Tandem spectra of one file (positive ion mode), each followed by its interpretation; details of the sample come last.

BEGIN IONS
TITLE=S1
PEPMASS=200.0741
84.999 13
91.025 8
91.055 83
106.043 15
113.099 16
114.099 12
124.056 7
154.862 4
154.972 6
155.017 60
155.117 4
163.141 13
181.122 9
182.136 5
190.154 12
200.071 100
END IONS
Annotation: Losses from the precursor: C2H7N to 155.017. Tentative formulas, best first: C9H14NO2S+ 0.31. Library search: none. tR 229 s.

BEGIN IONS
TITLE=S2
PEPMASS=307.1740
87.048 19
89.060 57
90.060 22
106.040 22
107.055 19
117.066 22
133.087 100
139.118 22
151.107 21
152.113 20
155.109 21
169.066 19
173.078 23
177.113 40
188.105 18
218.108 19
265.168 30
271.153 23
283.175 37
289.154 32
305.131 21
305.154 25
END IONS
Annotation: Losses from the precursor: 2 H2O to 271.153. Fragments with one fitting formula: 89.060 C4H9O2+. No formula scored well. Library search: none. tR 178 s.

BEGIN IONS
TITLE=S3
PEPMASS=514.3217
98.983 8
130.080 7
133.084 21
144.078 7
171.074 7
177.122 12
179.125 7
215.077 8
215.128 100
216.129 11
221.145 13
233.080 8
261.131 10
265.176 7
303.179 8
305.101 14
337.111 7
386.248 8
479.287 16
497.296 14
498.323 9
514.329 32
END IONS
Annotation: Tentative composition C23H48NO11+. This ion alone may not settle the call. tR 228 s.
Assigned peaks: 215.077 = C6H15O8+; 215.128 = C11H19O4+; 233.080 = C13H13O4+; 261.131 = C12H21O6+; 479.287 = C23H43O10+ (loss of H2O + NH3); 497.296 = C23H45O11+ (loss of NH3)

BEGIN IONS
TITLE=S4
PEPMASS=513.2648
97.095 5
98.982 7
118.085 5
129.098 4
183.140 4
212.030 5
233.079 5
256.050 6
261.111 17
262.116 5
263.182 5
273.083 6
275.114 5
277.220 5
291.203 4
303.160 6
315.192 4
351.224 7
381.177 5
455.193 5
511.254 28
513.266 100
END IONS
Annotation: Fragments with one fitting formula: 118.085 C5H12NO2+. No formula scored well. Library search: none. tR 267 s.

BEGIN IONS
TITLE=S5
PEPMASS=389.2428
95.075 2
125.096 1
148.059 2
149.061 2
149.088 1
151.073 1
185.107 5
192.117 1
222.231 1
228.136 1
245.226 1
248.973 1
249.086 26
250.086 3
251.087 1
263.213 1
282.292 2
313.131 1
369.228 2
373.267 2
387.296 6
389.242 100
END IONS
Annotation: Tentative formulas, best first: C22H33N2O4+ 0.10. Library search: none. tR 401 s.

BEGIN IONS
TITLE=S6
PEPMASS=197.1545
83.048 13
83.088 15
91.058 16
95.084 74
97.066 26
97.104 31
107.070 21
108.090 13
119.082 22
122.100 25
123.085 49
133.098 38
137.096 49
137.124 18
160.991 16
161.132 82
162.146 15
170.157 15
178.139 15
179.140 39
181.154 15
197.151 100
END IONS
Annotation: Fragments with one fitting formula: 97.066 C6H9O+. No formula scored well. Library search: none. tR 310 s.

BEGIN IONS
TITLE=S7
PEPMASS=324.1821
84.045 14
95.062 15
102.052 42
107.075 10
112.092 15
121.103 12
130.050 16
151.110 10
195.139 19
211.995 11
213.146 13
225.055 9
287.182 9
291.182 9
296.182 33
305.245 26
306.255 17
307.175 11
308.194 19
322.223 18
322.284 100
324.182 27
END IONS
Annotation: Losses from the precursor: C5H7NO3 to 195.139, C8H13NO5 to 121.103. Fragments with one fitting formula: 121.103 C9H13+, 95.062 C5H7N2+, 84.045 C4H6NO+. No formula scored well. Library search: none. tR 314 s.

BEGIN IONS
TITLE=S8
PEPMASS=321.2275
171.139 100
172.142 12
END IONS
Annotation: Tentative formulas, best first: C16H33O6+ 0.67; C17H29N4O2+ 0.16. The first would be C16H32O6 as [M+H]+. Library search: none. tR 291 s.

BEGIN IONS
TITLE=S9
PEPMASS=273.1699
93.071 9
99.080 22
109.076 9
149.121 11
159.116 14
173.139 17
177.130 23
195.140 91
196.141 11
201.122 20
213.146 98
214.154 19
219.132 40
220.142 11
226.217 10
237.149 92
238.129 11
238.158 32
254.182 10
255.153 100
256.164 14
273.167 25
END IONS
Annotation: C14H25O5+; most likely C14H24O5 as [M+H]+. No structure assigned. A better scan would help confirm this. tR 239 s.
Assigned peaks: 93.071 = C7H9+; 99.080 = C6H11O+; 159.116 = C12H15+; 195.140 = C12H19O2+ (loss of C2H6O3); 213.146 = C12H21O3+ (loss of C2H4O2); 237.149 = C14H21O3+ (loss of 2 H2O); 273.167 = C14H25O5+ (precursor)

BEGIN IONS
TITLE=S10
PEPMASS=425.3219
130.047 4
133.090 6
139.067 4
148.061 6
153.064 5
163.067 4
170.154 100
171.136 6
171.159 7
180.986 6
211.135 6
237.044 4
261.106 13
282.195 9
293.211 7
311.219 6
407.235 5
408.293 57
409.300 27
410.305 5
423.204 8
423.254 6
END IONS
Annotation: Tentative formulas, best first: C20H45N2O7+ 0.12. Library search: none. tR 246 s.

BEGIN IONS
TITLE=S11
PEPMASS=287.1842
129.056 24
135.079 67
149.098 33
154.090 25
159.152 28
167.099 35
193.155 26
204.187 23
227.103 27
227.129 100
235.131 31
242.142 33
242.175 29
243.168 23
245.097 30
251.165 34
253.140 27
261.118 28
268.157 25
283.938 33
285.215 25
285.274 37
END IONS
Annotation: Composition C15H27O5+; not identified further. This ion alone may not settle the call. tR 221 s.

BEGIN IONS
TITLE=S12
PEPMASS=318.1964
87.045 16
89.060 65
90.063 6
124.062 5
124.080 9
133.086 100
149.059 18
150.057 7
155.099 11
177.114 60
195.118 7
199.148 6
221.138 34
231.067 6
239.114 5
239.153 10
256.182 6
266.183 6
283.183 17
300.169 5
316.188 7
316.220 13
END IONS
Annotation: Fragments with one fitting formula: 89.060 C4H9O2+, 87.045 C4H7O2+. No formula scored well. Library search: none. tR 181 s.

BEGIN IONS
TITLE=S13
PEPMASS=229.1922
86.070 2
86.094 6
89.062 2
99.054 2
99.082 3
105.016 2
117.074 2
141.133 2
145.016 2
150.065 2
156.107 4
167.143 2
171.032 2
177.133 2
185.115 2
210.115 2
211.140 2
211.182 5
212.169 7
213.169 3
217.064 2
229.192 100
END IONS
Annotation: Losses from the precursor: H2O to 211.182. Fragments with one fitting formula: 99.082 C6H11O+. No formula scored well. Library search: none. tR 184 s.

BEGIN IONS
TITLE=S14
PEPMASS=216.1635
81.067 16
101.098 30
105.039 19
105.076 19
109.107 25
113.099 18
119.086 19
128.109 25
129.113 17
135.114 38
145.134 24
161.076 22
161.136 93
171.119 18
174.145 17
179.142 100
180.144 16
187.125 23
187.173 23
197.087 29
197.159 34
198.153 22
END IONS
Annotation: Losses from the precursor: H2O to 198.153. Fragments with one fitting formula: 128.109 C7H14NO+. No formula scored well. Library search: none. tR 196 s.

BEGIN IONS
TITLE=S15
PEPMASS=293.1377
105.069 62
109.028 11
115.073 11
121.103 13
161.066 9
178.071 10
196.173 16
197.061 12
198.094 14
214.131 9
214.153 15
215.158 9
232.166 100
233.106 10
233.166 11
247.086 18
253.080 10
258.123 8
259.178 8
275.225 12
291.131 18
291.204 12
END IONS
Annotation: No formula scored well. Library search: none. tR 225 s.

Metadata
Organism: Homo sapiens
Acquired on: maXis
This injection: clinical group: deceased; method: reverse phase C18, positive ESI, maXis II; extract: 80% methanol; treatment: decomposition of donor body outdoors; material: skin swab
Study: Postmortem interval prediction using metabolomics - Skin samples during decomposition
